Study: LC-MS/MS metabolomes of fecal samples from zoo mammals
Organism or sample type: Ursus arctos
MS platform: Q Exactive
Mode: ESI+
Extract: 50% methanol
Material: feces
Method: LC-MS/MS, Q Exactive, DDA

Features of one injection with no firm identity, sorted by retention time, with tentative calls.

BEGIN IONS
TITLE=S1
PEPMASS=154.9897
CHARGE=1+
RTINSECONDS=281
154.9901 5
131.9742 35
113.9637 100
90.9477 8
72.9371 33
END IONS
Reads as inorganic or metal-containing ion. Estimated probability 0.80.

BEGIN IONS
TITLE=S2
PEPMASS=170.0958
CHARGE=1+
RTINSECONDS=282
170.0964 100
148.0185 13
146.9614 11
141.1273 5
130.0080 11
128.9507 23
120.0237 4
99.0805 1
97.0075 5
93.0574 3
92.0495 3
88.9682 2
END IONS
Best ion formula, uncertain: C12H12N+.

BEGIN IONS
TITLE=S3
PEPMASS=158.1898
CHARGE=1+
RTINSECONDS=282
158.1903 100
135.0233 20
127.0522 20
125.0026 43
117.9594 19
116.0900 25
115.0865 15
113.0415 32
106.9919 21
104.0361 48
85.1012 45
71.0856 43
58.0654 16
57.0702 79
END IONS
Ion formula C10H24N+; adduct and structure open.

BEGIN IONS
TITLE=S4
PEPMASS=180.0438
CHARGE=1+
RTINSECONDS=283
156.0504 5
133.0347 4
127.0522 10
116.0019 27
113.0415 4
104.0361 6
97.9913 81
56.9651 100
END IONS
Probably not a sample metabolite as such: calcium adduct ion, CaC6H10N3O+. Estimated probability 0.94.

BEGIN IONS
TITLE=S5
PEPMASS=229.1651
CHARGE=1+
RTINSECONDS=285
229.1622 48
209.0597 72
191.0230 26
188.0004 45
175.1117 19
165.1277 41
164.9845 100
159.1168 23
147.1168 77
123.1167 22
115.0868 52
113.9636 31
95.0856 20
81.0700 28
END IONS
Ion formula C10H21N4O2+; adduct and structure open. A better scan would help confirm this. Some main peaks are unassigned, so the spectrum may be mixed.

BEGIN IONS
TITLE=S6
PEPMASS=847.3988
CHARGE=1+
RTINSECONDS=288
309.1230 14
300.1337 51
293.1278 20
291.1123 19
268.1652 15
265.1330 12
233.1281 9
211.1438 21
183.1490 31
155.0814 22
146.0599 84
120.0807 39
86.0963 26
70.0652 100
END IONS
Best ion formula, uncertain: C47H55N6O9+. Estimated probability 0.72.
Annotated peaks: 309.1230 C18H17N2O3+; 300.1337 C16H18N3O3+; 293.1278 C18H17N2O2+; 291.1123 C18H15N2O2+; 268.1652 C13H22N3O3+; 265.1330 C17H17N2O+; 233.1281 C13H17N2O2+; 211.1438 C11H19N2O2+; 183.1490 C10H19N2O+; 155.0814 C7H11N2O2+; 146.0599 C9H8NO+; 120.0807 C8H10N+; 86.0963 C5H12N+; 70.0652 C4H8N+

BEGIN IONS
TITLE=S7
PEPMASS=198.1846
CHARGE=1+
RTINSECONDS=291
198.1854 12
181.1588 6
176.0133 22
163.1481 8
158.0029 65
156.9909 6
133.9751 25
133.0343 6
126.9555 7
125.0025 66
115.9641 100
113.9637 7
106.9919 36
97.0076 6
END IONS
Best ion formula, uncertain: C12H24NO+. Some main peaks are unassigned, so the spectrum may be mixed.

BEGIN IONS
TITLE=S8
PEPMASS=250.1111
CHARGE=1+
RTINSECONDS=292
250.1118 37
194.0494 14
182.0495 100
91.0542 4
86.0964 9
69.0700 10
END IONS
[M+H]+ of C11H15N5S; best candidate, uncertain: N-(3-methylbut-2-enyl)-2-methylsulfanyl-7H-purin-6-amine, CSc1nc(NCC=C(C)C)c2[nH]cnc2n1. Estimated probability 0.61.
Possible structures for C11H15N5S [M+H]+ (probability): N-(3-methylbut-2-enyl)-2-methylsulfanyl-7H-purin-6-amine, CSc1nc(NCC=C(C)C)c2[nH]cnc2n1: 0.61; other: 0.39
Annotated peaks: 250.1118 C11H16N5S+ precursor; 194.0494 C7H8N5S+ loss of C4H8; 182.0495 C6H8N5S+ loss of C5H8; 91.0542 C7H7+; 86.0964 C5H12N+; 69.0700 C5H9+

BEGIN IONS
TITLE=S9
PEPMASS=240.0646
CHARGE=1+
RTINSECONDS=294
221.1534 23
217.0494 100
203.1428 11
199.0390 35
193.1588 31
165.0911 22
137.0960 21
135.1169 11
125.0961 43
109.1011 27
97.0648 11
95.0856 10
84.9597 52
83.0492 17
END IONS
Probably not a sample metabolite as such: calcium adduct ion, CaC8H14N3O3+. A better scan would help confirm this. Estimated probability 0.82.

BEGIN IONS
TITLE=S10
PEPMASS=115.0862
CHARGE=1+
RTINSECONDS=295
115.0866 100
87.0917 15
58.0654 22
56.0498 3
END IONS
[M+H]+ of C5H10N2O; best candidate, uncertain: 1,3-Dimethyl-2-imidazolidinone, CN1CCN(C)C1=O. Estimated probability 0.68.
Possible structures for C5H10N2O [M+H]+ (probability): 1,3-Dimethyl-2-imidazolidinone, CN1CCN(C)C1=O: 0.68; 1-methylpiperazin-2-one, CN1CCNCC1=O: 0.07; other: 0.25
Annotated peaks: 115.0866 C5H11N2O+ precursor; 87.0917 C4H11N2+ loss of CO; 58.0654 C3H8N+ loss of C2H3NO; 56.0498 C3H6N+ loss of C2H5NO

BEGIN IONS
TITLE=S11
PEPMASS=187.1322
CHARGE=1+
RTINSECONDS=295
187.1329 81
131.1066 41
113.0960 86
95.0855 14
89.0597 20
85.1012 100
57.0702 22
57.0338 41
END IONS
[M+H-H2O]+ of C10H20O4; best candidate, uncertain: [(2R)-2,3-dihydroxypropyl] heptanoate, CCCCCCC(=O)OCC(O)CO. Estimated probability 0.51.
Possible structures for C10H20O4 [M+H-H2O]+ (probability): [(2R)-2,3-dihydroxypropyl] heptanoate, CCCCCCC(=O)OCC(O)CO: 0.51; 1,3-dihydroxypropan-2-yl heptanoate, CCCCCCC(=O)OC(CO)CO: 0.05; other: 0.44
Annotated peaks: 187.1329 C10H19O3+ precursor; 131.1066 C7H15O2+ loss of C3H4O; 113.0960 C7H13O+ loss of C3H6O2; 95.0855 C7H11+ loss of C3H8O3; 89.0597 C4H9O2+ loss of C6H10O; 85.1012 C6H13+; 57.0702 C4H9+; 57.0338 C3H5O+

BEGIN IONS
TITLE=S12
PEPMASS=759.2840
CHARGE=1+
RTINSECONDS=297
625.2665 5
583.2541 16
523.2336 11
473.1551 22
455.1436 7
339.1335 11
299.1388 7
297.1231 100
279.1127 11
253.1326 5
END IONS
Ion C39H43N4O12+, likely [M+H]+ of C39H42N4O12; structure open. Likely class: Tetrapyrroles and derivatives. Estimated probability 0.86.
Annotated peaks: 625.2665 C35H37N4O7+; 473.1551 C23H25N2O9+; 455.1436 C23H23N2O8+; 339.1335 C19H19N2O4+; 299.1388 C17H19N2O3+; 297.1231 C17H17N2O3+; 279.1127 C17H15N2O2+; 253.1326 C16H17N2O+

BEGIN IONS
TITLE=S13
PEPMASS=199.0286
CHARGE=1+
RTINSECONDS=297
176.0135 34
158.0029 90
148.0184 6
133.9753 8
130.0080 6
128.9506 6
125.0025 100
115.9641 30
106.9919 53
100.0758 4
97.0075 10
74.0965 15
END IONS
Reads as inorganic or metal-containing ion. A better scan would help confirm this. Estimated probability 0.78.

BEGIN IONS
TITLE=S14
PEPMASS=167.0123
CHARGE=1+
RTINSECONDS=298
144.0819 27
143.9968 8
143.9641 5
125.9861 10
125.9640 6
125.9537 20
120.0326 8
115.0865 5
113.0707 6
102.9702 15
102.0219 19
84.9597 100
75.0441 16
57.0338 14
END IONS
Probably not a sample metabolite as such: calcium adduct ion, CaC5H7N2O2+. Estimated probability 0.60.

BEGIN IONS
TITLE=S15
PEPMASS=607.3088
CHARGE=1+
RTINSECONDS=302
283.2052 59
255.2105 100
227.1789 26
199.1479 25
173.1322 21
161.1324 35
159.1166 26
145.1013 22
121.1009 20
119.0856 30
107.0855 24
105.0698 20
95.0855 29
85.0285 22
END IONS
Best ion formula, uncertain: C32H47O11+. Estimated probability 0.54.
Annotated peaks: 283.2052 C20H27O+; 255.2105 C19H27+; 227.1789 C17H23+; 199.1479 C15H19+; 173.1322 C13H17+; 161.1324 C12H17+; 159.1166 C12H15+; 145.1013 C11H13+; 121.1009 C9H13+; 119.0856 C9H11+; 107.0855 C8H11+; 105.0698 C8H9+; 95.0855 C7H11+; 85.0285 C4H5O2+
